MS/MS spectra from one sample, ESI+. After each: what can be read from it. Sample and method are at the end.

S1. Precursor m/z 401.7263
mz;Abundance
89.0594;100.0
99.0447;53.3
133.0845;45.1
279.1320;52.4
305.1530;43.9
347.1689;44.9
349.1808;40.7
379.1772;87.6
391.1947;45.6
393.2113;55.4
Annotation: Low-mass fragments fit 89.0594 C4H9O2+. Often a marker: 89.0594 (polyethylene glycol unit); isomers are possible. Formula: undetermined. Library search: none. RT 216 s.

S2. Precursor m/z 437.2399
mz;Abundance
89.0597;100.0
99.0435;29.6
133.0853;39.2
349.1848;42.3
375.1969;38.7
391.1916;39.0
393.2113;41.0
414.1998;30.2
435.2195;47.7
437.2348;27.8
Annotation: Low-mass fragments fit 99.0435 C5H7O2+, 89.0597 C4H9O2+. Often a marker: 89.0597 (polyethylene glycol unit); isomers are possible. Formula: undetermined. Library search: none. RT 223 s.

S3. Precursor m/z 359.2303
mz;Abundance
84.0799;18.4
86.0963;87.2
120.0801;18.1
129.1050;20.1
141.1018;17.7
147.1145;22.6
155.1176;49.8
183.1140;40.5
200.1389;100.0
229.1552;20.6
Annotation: Tentatively Asn-Leu-Ile, CCC(C)C(NC(=O)C(CC(C)C)NC(=O)C(N)CC(N)=O)C(=O)O or a related isomer (C16H30N4O5, [M+H]+). Likely class: Polypeptides. RT 178 s.
Peak assignments: m/z 84.0799 C5H10N+ | m/z 86.0963 C5H12N+ | m/z 120.0801 C8H10N+ | m/z 141.1018 C7H13N2O+ | m/z 155.1176 C8H15N2O+ | m/z 200.1389 C9H18N3O2+ | m/z 229.1552 C11H21N2O3+

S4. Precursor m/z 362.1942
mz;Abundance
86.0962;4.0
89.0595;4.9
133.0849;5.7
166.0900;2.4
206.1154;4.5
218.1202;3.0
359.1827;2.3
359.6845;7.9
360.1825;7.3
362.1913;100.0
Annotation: Low-mass fragments fit 89.0595 C4H9O2+, 86.0962 C5H12N+. Often a marker: 89.0595 (polyethylene glycol unit), 86.0962 (leucine or isoleucine immonium); isomers are possible. Formula: undetermined. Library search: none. RT 214 s.

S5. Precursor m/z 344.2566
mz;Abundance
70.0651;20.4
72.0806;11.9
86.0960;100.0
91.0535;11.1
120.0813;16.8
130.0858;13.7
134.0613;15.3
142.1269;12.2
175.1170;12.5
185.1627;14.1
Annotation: Ion C17H34N3O4+, likely [M+H]+ of C17H33N3O4; structure open. RT 188 s.
Peak assignments: m/z 70.0651 C4H8N+ | m/z 72.0806 C4H10N+ | m/z 86.0960 C5H12N+ | m/z 91.0535 C7H7+ | m/z 120.0813 C8H10N+ | m/z 130.0858 C6H12NO2+

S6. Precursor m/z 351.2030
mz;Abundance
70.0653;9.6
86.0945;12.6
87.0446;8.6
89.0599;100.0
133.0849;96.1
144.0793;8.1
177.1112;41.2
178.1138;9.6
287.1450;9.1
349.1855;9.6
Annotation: Low-mass fragments fit 89.0599 C4H9O2+, 70.0653 C4H8N+. Often a marker: 89.0599 (polyethylene glycol unit); isomers are possible. Formula: undetermined. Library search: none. RT 214 s.

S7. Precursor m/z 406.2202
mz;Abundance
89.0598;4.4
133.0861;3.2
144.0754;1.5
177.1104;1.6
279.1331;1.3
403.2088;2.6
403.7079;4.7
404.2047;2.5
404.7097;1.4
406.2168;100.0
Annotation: Low-mass fragments fit 133.0861 C6H13O3+, 89.0598 C4H9O2+. Often a marker: 133.0861 (polyethylene glycol unit), 89.0598 (polyethylene glycol unit); isomers are possible. Formula: undetermined. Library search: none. RT 221 s.

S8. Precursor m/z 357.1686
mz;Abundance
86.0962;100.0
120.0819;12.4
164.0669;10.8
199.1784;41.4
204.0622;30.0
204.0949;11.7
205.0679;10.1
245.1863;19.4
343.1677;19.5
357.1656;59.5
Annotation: Low-mass fragments fit 86.0962 C5H12N+. Often a marker: 86.0962 (leucine or isoleucine immonium); isomers are possible. Formula: undetermined. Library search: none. RT 209 s.

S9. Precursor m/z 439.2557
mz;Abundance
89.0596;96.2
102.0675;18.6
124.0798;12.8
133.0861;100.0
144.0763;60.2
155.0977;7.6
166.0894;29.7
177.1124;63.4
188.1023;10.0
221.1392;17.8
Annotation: Low-mass fragments fit 144.0763 C5H10N3O2+, 133.0861 C6H13O3+, 89.0596 C4H9O2+. Often a marker: 133.0861 (polyethylene glycol unit), 89.0596 (polyethylene glycol unit); isomers are possible. Formula: undetermined. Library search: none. RT 227 s.

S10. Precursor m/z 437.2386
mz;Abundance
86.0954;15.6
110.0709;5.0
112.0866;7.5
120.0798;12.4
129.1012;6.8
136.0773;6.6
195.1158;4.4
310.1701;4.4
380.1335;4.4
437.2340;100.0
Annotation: Low-mass fragments fit 112.0866 C5H10N3+, 110.0709 C5H8N3+. Often a marker: 110.0709 (histidine immonium); isomers are possible. Formula: undetermined. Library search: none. RT 182 s.

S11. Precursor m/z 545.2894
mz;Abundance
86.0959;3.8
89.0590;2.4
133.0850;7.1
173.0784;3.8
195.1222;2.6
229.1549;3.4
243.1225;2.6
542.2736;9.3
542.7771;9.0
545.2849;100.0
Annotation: Low-mass fragments fit 89.0590 C4H9O2+, 86.0959 C5H12N+. Often a marker: 89.0590 (polyethylene glycol unit), 86.0959 (leucine or isoleucine immonium); isomers are possible. Formula: undetermined. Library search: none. RT 223 s.

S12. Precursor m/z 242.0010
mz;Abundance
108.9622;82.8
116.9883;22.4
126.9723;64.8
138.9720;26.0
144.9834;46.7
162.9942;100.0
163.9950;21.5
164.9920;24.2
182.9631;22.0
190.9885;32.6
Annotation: Likely inorganic or metal-containing ion. RT 12 s.

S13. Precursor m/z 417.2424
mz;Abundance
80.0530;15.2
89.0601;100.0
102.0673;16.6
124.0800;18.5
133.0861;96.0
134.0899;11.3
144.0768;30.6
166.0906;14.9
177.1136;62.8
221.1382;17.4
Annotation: Reads as magnesium adduct ion (MgC13H37N4O9+). RT 224 s.

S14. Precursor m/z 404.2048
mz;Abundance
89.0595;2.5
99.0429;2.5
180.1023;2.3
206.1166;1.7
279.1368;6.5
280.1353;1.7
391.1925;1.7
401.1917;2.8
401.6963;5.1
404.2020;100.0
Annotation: Low-mass fragments fit 89.0595 C4H9O2+. Often a marker: 89.0595 (polyethylene glycol unit); isomers are possible. Formula: undetermined. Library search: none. RT 217 s.

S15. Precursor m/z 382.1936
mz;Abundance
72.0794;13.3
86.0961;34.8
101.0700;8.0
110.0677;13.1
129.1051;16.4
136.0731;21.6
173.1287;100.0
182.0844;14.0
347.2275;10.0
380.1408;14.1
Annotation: Low-mass fragments fit 173.1287 C8H17N2O2+, 86.0961 C5H12N+. Often a marker: 86.0961 (leucine or isoleucine immonium); isomers are possible. Formula: undetermined. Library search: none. RT 156 s.

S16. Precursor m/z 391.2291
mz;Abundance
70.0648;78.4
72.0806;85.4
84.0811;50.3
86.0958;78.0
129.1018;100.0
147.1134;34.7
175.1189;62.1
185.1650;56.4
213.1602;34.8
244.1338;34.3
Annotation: Low-mass fragments fit 129.1018 C6H13N2O+, 86.0958 C5H12N+, 84.0811 C5H10N+, 72.0806 C4H10N+, 70.0648 C4H8N+. Often a marker: 86.0958 (leucine or isoleucine immonium), 84.0811 (lysine or pipecolate immonium), 70.0648 (proline immonium); isomers are possible. Tentative formulas, best first: C18H35N2O5S+ (65% of fragment height). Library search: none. RT 147 s.

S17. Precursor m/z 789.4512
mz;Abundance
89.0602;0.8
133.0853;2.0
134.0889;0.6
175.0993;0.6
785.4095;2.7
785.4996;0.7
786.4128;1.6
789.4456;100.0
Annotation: Best ion formula, uncertain: C34H70NaO18+. This scan alone may not settle the call. RT 221 s.

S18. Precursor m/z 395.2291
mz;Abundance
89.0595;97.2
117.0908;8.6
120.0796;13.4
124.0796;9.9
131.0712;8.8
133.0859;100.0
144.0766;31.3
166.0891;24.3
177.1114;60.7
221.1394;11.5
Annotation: Reads as magnesium adduct ion (MgC18H33N3O5+). RT 221 s.

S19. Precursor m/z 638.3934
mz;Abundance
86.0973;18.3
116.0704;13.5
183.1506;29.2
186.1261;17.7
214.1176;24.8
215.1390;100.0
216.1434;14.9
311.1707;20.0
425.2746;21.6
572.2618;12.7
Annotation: Ion C30H52N7O8+, likely [M+H]+ of C30H51N7O8; structure open. This scan alone may not settle the call. RT 215 s.
Peak assignments: m/z 116.0704 C5H10NO2+ | m/z 214.1176 C9H16N3O3+ | m/z 215.1390 C10H19N2O3+ | m/z 425.2746 C21H37N4O5+

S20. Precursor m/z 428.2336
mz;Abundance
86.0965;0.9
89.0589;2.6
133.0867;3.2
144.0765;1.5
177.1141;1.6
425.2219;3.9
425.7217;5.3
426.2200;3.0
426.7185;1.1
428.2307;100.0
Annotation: Low-mass fragments fit 144.0765 C5H10N3O2+, 86.0965 C5H12N+. Often a marker: 86.0965 (leucine or isoleucine immonium); isomers are possible. Formula: undetermined. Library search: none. RT 225 s.

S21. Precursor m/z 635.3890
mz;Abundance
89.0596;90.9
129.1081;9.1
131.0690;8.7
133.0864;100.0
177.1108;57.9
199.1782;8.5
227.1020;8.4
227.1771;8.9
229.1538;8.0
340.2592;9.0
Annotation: Likely HO-PEG14-OH, OCCOCCOCCOCCOCCOCCOCCOCCOCCOCCOCCOCCOCCOCCO (C28H58O15, [M+H]+). This scan alone may not settle the call. RT 210 s.
Ranked candidates for C28H58O15 [M+H]+: HO-PEG14-OH, OCCOCCOCCOCCOCCOCCOCCOCCOCCOCCOCCOCCOCCOCCO, p=0.79 | other, p=0.21
Peak assignments: m/z 89.0596 C4H9O2+ (*CCOCCO) | m/z 133.0864 C6H13O3+ (*CCOCCOCCO)

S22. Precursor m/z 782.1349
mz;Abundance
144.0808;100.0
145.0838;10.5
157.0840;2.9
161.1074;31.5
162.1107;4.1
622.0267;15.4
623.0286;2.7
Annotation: Low-mass fragments fit 161.1074 C10H13N2+, 144.0808 C10H10N+. Formula: undetermined. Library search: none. RT 79 s.

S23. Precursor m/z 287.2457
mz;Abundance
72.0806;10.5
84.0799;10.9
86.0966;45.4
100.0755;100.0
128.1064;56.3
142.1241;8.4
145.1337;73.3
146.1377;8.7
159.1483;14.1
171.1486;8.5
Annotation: Best ion formula, uncertain: C14H31N4O2+. RT 15 s.
Ranked candidates for C14H30N4O2 [M+H]+: N1,N12-Diacetylspermine, CC(=O)NCCCNCCCCNCCCNC(C)=O, p=0.21 | CC(=O)NCCCCCNCCNCCCNC(C)=O (in silico), p=0.03 | other, p=0.76
Peak assignments: m/z 72.0806 C4H10N+ | m/z 84.0799 C5H10N+ | m/z 86.0966 C5H12N+ | m/z 100.0755 C5H10NO+ | m/z 128.1064 C7H14NO+ | m/z 145.1337 C7H17N2O+ | m/z 159.1483 C8H19N2O+ | m/z 171.1486 C9H19N2O+

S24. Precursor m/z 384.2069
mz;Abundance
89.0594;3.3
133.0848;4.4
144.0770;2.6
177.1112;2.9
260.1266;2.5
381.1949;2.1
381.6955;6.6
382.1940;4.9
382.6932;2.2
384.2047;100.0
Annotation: Low-mass fragments fit 89.0594 C4H9O2+. Often a marker: 89.0594 (polyethylene glycol unit); isomers are possible. Formula: undetermined. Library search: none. RT 217 s.

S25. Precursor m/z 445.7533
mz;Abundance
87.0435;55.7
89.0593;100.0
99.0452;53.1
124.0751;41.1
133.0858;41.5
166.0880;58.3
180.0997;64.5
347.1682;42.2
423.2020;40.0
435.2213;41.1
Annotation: Low-mass fragments fit 133.0858 C6H13O3+, 124.0751 C7H10NO+, 89.0593 C4H9O2+, 87.0435 C4H7O2+. Often a marker: 133.0858 (polyethylene glycol unit), 89.0593 (polyethylene glycol unit); isomers are possible. Formula: undetermined. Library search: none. RT 223 s.

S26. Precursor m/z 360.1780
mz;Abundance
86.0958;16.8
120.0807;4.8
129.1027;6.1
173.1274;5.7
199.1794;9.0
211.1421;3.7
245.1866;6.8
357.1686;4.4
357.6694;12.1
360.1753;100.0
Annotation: Low-mass fragments fit 129.1027 C6H13N2O+, 120.0807 C8H10N+, 86.0958 C5H12N+. Often a marker: 120.0807 (phenylalanine immonium), 86.0958 (leucine or isoleucine immonium); isomers are possible. Formula: undetermined. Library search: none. RT 207 s.

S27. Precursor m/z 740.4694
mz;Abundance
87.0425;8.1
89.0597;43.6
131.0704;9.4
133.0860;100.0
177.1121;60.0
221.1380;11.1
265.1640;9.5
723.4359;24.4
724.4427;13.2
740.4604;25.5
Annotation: Tentatively HO-PEG16-OH, OCCOCCOCCOCCOCCOCCOCCOCCOCCOCCOCCOCCOCCOCCOCCOCCO (C32H66O17, [M+NH4]+). Likely class: Organooxygen compounds. RT 218 s.
Ranked candidates for C32H66O17 [M+NH4]+: HO-PEG16-OH, OCCOCCOCCOCCOCCOCCOCCOCCOCCOCCOCCOCCOCCOCCOCCOCCO, p=0.67 | other, p=0.33
Peak assignments: m/z 89.0597 C4H9O2+ | m/z 131.0704 C6H11O3+ | m/z 133.0860 C6H13O3+ | m/z 177.1121 C8H17O4+ | m/z 221.1380 C10H21O5+ | m/z 265.1640 C12H25O6+ | m/z 723.4359 C32H67O17+ loss of NH3 | m/z 740.4604 C32H70NO17+ precursor

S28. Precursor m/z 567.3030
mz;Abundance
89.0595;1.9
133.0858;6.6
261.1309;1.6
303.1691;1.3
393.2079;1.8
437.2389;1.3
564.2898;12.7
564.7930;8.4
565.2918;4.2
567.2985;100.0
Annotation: Low-mass fragments fit 133.0858 C6H13O3+, 89.0595 C4H9O2+. Often a marker: 133.0858 (polyethylene glycol unit); isomers are possible. Formula: undetermined. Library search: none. RT 226 s.

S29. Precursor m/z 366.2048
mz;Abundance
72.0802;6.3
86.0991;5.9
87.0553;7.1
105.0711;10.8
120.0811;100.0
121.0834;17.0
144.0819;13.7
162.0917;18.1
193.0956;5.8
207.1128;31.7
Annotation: Ion C18H28N3O5+, likely [M+H]+ of C18H27N3O5; structure open. This scan alone may not settle the call. RT 198 s.
Ranked candidates for C18H27N3O5 [M+H]+: Ser-Phe-Ile, CCC(C)C(NC(=O)C(Cc1ccccc1)NC(=O)C(N)CO)C(=O)O, p=0.06 | Ser-Phe-Leu, CC(C)CC(NC(=O)C(Cc1ccccc1)NC(=O)C(N)CO)C(=O)O, p=0.06 | other, p=0.88
Peak assignments: m/z 72.0802 C4H10N+ | m/z 87.0553 C3H7N2O+ | m/z 120.0811 C8H10N+ | m/z 162.0917 C10H12NO+ | m/z 207.1128 C11H15N2O2+

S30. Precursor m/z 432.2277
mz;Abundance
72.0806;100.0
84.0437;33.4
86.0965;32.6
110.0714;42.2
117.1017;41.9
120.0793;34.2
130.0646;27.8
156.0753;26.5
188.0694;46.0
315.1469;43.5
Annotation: Best ion formula, uncertain: C21H30N5O5+. The call may need more than this one scan. RT 180 s.
Peak assignments: m/z 72.0806 C4H10N+ | m/z 84.0437 C4H6NO+ | m/z 86.0965 C5H12N+ | m/z 110.0714 C5H8N3+ | m/z 117.1017 C5H13N2O+ | m/z 130.0646 C9H8N+

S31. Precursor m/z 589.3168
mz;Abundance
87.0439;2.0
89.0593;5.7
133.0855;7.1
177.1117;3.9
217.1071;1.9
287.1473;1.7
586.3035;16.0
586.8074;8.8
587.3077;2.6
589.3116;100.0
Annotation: Low-mass fragments fit 133.0855 C6H13O3+, 89.0593 C4H9O2+, 87.0439 C4H7O2+. Often a marker: 133.0855 (polyethylene glycol unit), 89.0593 (polyethylene glycol unit); isomers are possible. Formula: undetermined. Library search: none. RT 228 s.

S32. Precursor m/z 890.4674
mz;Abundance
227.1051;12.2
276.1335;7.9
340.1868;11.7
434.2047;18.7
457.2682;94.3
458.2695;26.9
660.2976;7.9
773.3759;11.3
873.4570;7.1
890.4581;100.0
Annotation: Ion C41H64N9O13+, likely [M+H]+ of C41H63N9O13; structure open. This scan alone may not settle the call. RT 209 s.
Peak assignments: m/z 227.1051 C13H13N3O+• | m/z 276.1335 C14H18N3O3+ | m/z 434.2047 C21H24N9O2+ | m/z 457.2682 C26H37N2O5+ | m/z 660.2976 C30H42N7O10+ | m/z 773.3759 C40H51N7O9+• | m/z 890.4581 C41H64N9O13+ precursor

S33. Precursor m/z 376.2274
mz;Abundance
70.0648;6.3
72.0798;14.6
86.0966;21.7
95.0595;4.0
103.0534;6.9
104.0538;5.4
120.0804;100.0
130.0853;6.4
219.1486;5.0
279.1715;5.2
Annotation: Best ion formula, uncertain: C20H30N3O4+. This scan alone may not settle the call. RT 208 s.
Peak assignments: m/z 70.0648 C4H8N+ | m/z 72.0798 C4H10N+ | m/z 86.0966 C5H12N+ | m/z 103.0534 C8H7+ | m/z 120.0804 C8H10N+ | m/z 130.0853 C6H12NO2+ | m/z 219.1486 C13H19N2O+

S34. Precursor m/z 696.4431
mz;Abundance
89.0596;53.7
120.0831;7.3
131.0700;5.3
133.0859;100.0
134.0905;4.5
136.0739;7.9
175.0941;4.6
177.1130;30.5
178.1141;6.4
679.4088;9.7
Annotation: Likely HO-PEG15-OH, OCCOCCOCCOCCOCCOCCOCCOCCOCCOCCOCCOCCOCCOCCOCCO (C30H62O16, [M+NH4]+). This scan alone may not settle the call. RT 214 s.
Ranked candidates for C30H62O16 [M+NH4]+: HO-PEG15-OH, OCCOCCOCCOCCOCCOCCOCCOCCOCCOCCOCCOCCOCCOCCOCCO, p=0.73 | other, p=0.27
Peak assignments: m/z 89.0596 C4H9O2+ (*CCOCCO) | m/z 131.0700 C6H11O3+ | m/z 133.0859 C6H13O3+ (*CCOCCOCCO) | m/z 679.4088 C30H63O16+ loss of NH3

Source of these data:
Sample origin: Homo sapiens
Mass spectrometer: maXis
Preparation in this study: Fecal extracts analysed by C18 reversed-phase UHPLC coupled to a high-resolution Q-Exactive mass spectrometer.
Material: feces
Clinical group: Crohn's disease
Project: IBD Severity Part 2 Human Samples
